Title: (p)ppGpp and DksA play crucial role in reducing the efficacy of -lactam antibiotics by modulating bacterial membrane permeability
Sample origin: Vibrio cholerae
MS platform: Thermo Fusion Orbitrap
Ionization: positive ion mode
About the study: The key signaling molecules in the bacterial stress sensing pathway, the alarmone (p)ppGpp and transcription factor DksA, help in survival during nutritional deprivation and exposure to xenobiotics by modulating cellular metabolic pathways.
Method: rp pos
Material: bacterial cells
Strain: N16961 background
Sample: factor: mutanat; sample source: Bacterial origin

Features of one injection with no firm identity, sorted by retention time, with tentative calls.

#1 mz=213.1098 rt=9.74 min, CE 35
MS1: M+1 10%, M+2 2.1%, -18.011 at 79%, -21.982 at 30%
50.978 12
55.054 13 C4H7+ (loss of C5H11NaO4)
57.070 17 C4H9+ (loss of C5H9NaO4)
69.070 14 C5H9+ (loss of C4H9NaO4)
71.086 12 C5H11+ (loss of C4H7NaO4)
79.055 15 C6H7+ (loss of C3H11NaO4)
81.070 14 C6H9+ (loss of C3H9NaO4)
84.960 55
95.086 20 C7H11+ (loss of C2H7NaO4)
102.050 14
205.249 16
213.111 100 C9H18NaO4+ (precursor)
Annotation: Ion formula probably C9H18NaO4+.

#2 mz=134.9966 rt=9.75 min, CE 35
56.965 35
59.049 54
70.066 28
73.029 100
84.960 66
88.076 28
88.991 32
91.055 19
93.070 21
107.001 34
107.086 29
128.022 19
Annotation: Reads as metal adduct ion. This scan alone may not settle the call. The spectrum may be mixed.

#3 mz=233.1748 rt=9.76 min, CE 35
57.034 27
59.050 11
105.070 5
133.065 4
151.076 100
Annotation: Ion formula probably C12H25O4+. Some main peaks are unassigned, so the spectrum may be mixed. The spectrum may be mixed.

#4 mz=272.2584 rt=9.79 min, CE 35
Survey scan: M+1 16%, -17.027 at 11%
57.070 13 C4H9+
58.066 32 C3H8N+
71.086 5 C5H11+
72.907 2
75.026 7
85.101 4 C6H13+ (loss of C10H21NO2)
93.037 3
96.868 2
102.055 2 C4H8NO2+ (loss of C12H26)
104.071 25 C4H10NO2+ (loss of C12H24)
134.031 2
149.967 2
149.977 2
154.941 2
272.259 100 C16H34NO2+ (precursor)
Annotation: Likely 2-(Dodecyldimethylammonio)acetate, CCCCCCCCCCCC[N+](C)(C)CC(=O)[O-] or a close isomer (C16H33NO2, [M+H]+). Likely class: Carboxylic acids and derivatives.
Structure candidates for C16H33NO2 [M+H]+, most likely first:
0.81 2-(Dodecyldimethylammonio)acetate, CCCCCCCCCCCC[N+](C)(C)CC(=O)[O-]
0.19 something else

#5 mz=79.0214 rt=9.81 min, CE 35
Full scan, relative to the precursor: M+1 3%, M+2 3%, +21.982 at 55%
61.011 21 C2H5S+ (loss of H2O)
62.019 6
63.998 100
79.022 72 C2H7OS+ (precursor)
Annotation: Dimethyl sulfoxide, C[S+](C)[O-]; C2H6OS, [M+H]+. No standard was run.
Structure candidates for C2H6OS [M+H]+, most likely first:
0.90 Dimethyl sulfoxide, C[S+](C)[O-]
0.10 something else

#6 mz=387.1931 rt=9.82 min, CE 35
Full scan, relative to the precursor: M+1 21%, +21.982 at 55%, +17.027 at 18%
57.070 25 C4H9+
71.049 11 C4H7O+
71.086 9 C5H11+
83.050 14 C5H7O+
86.899 6
95.086 8 C7H11+
105.070 11 C8H9+
138.845 6
175.016 74
194.918 7
213.957 12
215.215 7
275.069 12
331.132 100 C17H19N2O5+ (loss of C4H8)
355.072 11
361.043 7
387.194 16 C21H27N2O5+ (precursor)
Annotation: Ion formula probably C21H27N2O5+.

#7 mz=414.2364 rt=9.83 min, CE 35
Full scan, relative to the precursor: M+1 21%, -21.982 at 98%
329.172 2 C16H24N3NaO3+•
396.227 17 C21H31N3NaO3+ (loss of H2O)
414.238 100 C21H33N3NaO4+ (precursor)
Annotation: C21H33N3NaO4+; most likely C21H33N3O4 as [M+Na]+. No structure assigned. This ion alone may not settle the call.

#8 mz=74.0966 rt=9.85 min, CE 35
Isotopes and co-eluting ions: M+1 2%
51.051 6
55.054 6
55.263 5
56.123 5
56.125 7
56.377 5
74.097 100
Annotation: Ion formula probably C4H12N+. This scan alone may not settle the call.

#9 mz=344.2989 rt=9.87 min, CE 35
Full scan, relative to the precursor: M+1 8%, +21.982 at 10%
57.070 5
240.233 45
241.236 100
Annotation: Ion formula C19H39N2O3+; adduct and structure open. What was isolated is the M+1 isotope of that ion.

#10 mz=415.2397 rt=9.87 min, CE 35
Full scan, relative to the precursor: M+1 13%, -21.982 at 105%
72.902 4
107.086 4 C8H11+
119.086 54 C9H11+
207.103 4
243.825 3
359.355 4
397.230 14
415.241 100 C25H36O3P+ (precursor)
Annotation: Ion formula probably C25H36O3P+. Possibly formed in the source.

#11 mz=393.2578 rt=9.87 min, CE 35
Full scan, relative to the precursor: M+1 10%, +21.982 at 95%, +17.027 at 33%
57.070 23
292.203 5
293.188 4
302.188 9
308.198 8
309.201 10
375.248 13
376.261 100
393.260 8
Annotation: Ion formula probably C21H34N3O4+. What was isolated is the M+1 isotope of that ion.

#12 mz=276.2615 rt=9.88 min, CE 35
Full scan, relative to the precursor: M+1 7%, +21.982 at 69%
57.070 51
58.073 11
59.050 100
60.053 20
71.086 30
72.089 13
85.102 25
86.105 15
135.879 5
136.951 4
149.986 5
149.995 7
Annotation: C16H35O3+; most likely C16H34O3 as [M+H]+. No structure assigned. What was isolated is the M+1 isotope of that ion.

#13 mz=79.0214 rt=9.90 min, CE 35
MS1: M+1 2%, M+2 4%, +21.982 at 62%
61.011 21 C2H5S+ (loss of H2O)
62.019 7
62.990 4 CH3OS+ (loss of CH4)
63.998 100
79.022 85 C2H7OS+ (precursor)
Annotation: Dimethyl sulfoxide, C[S+](C)[O-]; C2H6OS, [M+H]+. No standard was run.
Structure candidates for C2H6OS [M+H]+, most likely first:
0.90 Dimethyl sulfoxide, C[S+](C)[O-]
0.10 something else

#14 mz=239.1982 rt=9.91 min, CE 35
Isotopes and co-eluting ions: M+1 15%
57.070 35 C4H9+ (loss of C9H19NaO2)
67.054 15 C5H7+ (loss of C8H21NaO2)
69.070 10 C5H9+ (loss of C8H19NaO2)
81.070 22 C6H9+ (loss of C7H19NaO2)
95.086 25 C7H11+ (loss of C6H17NaO2)
109.102 66 C8H13+ (loss of C5H15NaO2)
113.891 7
119.086 15
122.073 13
123.081 19
123.117 50 C9H15+ (loss of C4H13NaO2)
135.117 15
137.097 100
168.846 7
175.055 9
193.159 21
239.199 90 C13H28NaO2+ (precursor)
Annotation: Ion formula probably C13H28NaO2+. Possibly formed in the source.

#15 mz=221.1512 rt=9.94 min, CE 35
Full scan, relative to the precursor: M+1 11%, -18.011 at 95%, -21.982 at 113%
57.070 34 C4H9+ (loss of C8H13NaO2)
67.054 24 C5H7+ (loss of C7H15NaO2)
69.070 18 C5H9+ (loss of C7H13NaO2)
74.048 13
79.054 21 C6H7+ (loss of C6H15NaO2)
81.070 18 C6H9+ (loss of C6H13NaO2)
83.086 24 C6H11+ (loss of C6H11NaO2)
93.070 25 C7H9+ (loss of C5H13NaO2)
105.070 20 C8H9+ (loss of C4H13NaO2)
109.065 20 C7H9O+ (loss of C5H13NaO)
109.101 27 C8H13+ (loss of C4H9NaO2)
111.081 33 C7H11O+ (loss of C5H11NaO)
119.086 35 C9H11+ (loss of C3H11NaO2)
121.101 18 C9H13+ (loss of C3H9NaO2)
127.843 14
133.102 15 C10H13+ (loss of C2H9NaO2)
137.060 30
137.097 28 C9H13O+ (loss of C3H9NaO)
153.091 15
165.091 43
166.166 15
175.149 20
193.159 30
221.153 100 C12H22NaO2+ (precursor)
Annotation: Ion formula C12H22NaO2+; adduct and structure open. This ion alone may not settle the call.
